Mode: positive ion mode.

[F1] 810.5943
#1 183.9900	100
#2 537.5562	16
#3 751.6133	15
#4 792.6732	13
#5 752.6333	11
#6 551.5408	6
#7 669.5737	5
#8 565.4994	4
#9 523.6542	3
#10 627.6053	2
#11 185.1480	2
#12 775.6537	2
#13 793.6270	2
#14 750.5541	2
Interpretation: Tentative composition C46H85NO8P+. Some main peaks are unassigned, so the spectrum may be mixed. Elutes at 4485 s.

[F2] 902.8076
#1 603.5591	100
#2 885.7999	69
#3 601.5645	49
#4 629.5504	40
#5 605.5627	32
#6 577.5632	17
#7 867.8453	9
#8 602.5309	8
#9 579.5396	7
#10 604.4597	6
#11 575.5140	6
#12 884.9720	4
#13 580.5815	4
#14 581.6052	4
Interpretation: Tentative composition C57H108NO6+. This scan alone may not settle the call. Elutes at 4469 s.

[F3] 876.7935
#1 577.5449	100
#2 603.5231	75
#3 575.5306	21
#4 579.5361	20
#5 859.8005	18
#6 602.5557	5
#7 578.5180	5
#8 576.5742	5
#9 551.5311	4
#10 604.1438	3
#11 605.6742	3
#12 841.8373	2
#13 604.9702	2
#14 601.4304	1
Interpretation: Tentative composition C55H106NO6+. This scan alone may not settle the call. Elutes at 4435 s.

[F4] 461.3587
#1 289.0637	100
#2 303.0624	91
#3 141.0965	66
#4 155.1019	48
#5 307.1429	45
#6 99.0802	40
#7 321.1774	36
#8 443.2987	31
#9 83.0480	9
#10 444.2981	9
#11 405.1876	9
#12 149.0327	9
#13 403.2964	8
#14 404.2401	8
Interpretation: Tentative composition C29H49O4+. Some main peaks are unassigned, so the spectrum may be mixed. Elutes at 4493 s.

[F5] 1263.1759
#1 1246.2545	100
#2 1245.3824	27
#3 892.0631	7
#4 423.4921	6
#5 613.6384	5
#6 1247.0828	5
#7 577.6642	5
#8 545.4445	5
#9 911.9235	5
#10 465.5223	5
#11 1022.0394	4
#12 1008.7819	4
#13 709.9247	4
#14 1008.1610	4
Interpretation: Tentative composition C90H152NO+. Another ion of the same compound would help confirm this. Some main peaks are unassigned, so the spectrum may be mixed. Elutes at 4452 s.

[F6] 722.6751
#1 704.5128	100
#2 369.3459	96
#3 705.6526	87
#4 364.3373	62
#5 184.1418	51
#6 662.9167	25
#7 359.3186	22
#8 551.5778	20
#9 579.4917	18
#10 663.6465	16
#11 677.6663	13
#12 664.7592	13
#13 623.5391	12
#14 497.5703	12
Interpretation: Tentative composition C49H88NO2+. Some main peaks are unassigned, so the spectrum may be mixed. Elutes at 4412 s.

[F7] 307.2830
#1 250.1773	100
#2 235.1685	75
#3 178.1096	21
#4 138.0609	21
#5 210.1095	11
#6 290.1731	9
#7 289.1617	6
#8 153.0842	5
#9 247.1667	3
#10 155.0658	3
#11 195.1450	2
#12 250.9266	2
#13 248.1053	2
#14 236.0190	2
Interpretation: Composition C18H35N4+; not identified further. This scan alone may not settle the call. Some main peaks are unassigned, so the spectrum may be mixed. Elutes at 4462 s.

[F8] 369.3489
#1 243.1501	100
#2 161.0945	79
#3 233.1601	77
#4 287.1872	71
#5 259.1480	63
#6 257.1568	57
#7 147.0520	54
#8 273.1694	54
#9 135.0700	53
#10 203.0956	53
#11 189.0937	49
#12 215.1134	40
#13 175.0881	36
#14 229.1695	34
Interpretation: Composition C27H45+; not identified further. This scan alone may not settle the call. Some main peaks are unassigned, so the spectrum may be mixed. Elutes at 4456 s.

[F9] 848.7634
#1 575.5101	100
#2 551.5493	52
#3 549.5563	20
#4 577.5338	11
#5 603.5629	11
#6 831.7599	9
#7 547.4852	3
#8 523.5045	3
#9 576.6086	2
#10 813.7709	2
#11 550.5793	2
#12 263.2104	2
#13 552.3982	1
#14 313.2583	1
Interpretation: Tentative composition C53H102NO6+. (p = 0.72). Elutes at 4411 s.
Fragment ions: 549.5563 C37H73O2+

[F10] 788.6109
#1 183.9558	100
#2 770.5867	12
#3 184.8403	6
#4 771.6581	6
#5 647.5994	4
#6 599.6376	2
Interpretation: Tentative composition C44H87NO8P+. Elutes at 4460 s.

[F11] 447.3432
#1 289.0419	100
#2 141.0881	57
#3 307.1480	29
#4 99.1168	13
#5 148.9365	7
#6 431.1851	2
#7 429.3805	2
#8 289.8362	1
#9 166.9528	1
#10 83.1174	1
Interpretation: C28H47O4+; most likely C28H46O4 as [M+H]+. No structure assigned. Some main peaks are unassigned, so the spectrum may be mixed. Elutes at 4484 s.

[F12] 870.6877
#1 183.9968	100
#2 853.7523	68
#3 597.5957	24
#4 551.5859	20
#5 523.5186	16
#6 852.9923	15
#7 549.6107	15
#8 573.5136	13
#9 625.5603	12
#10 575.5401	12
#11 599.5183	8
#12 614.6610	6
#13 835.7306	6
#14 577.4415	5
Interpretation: Tentative composition C50H97NO8P+. Some main peaks are unassigned, so the spectrum may be mixed. Elutes at 4441 s.

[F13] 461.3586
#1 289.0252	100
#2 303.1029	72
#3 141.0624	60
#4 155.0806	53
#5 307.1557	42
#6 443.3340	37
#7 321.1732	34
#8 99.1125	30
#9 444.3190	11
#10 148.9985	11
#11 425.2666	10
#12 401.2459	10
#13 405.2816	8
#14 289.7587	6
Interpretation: Tentative composition C29H49O4+. This scan alone may not settle the call. Some main peaks are unassigned, so the spectrum may be mixed. Elutes at 4433 s.

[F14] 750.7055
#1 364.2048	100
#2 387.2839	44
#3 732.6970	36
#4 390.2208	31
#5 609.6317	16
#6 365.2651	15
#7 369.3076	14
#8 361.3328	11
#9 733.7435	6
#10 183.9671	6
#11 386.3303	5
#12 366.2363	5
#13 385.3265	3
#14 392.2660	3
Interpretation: Tentative composition C51H92NO2+. Elutes at 4455 s.

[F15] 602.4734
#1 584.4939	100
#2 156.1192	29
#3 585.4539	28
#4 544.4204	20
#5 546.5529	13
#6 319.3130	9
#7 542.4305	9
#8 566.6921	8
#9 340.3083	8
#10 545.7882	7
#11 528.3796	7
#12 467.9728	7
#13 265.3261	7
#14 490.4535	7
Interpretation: Tentative composition C37H64NO5+. This scan alone may not settle the call. Elutes at 4482 s.

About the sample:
Species: Mus musculus
Strain: C57BL/6J
Material: lung
Method: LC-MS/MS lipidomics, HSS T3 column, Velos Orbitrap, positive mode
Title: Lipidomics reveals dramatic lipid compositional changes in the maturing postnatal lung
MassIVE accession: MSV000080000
